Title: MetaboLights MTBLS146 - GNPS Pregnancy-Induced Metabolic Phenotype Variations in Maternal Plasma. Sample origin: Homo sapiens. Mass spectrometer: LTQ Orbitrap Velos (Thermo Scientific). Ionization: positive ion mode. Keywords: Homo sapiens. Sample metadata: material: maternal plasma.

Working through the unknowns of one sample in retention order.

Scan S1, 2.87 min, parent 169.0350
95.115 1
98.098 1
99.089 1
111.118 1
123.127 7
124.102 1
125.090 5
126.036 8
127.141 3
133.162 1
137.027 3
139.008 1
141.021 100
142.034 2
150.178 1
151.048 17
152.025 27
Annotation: Tentative composition C5H5N4O3+. A better scan would help confirm this. Some main peaks are unassigned, so the spectrum may be mixed.

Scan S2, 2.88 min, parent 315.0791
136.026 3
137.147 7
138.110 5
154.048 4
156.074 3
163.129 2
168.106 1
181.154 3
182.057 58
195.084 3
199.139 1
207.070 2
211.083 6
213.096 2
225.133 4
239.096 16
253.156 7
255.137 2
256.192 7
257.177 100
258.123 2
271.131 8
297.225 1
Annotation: Tentative composition C10H16N2NaO8+. A better scan would help confirm this. Some main peaks are unassigned, so the spectrum may be mixed.

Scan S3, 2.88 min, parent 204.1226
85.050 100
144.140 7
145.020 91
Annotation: Tentative composition C9H18NO4+. A better scan would help confirm this.

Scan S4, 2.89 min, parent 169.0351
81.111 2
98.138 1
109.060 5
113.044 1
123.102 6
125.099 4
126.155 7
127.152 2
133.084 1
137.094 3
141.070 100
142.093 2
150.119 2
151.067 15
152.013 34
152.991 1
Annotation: Tentative composition C5H5N4O3+. A better scan would help confirm this. Some main peaks are unassigned, so the spectrum may be mixed.

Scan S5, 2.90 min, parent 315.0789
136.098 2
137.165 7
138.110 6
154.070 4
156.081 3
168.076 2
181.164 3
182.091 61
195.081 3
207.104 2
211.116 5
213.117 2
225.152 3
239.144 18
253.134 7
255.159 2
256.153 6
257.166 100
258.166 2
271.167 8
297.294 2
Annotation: Tentative composition C10H16N2NaO8+. A better scan would help confirm this. Some main peaks are unassigned, so the spectrum may be mixed.

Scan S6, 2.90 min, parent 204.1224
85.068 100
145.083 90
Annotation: Tentative composition C9H18NO4+. A better scan would help confirm this. Some main peaks are unassigned, so the spectrum may be mixed.

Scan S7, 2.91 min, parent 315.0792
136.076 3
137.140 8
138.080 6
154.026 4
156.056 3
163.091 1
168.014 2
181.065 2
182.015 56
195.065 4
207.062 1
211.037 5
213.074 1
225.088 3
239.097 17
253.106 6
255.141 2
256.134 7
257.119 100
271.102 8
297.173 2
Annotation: Tentative composition C10H16N2NaO8+. A better scan would help confirm this. Some main peaks are unassigned, so the spectrum may be mixed.

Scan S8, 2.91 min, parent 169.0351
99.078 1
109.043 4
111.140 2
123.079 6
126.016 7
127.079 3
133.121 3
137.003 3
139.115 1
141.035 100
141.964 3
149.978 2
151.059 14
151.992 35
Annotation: Tentative composition C5H5N4O3+. A better scan would help confirm this. Some main peaks are unassigned, so the spectrum may be mixed.
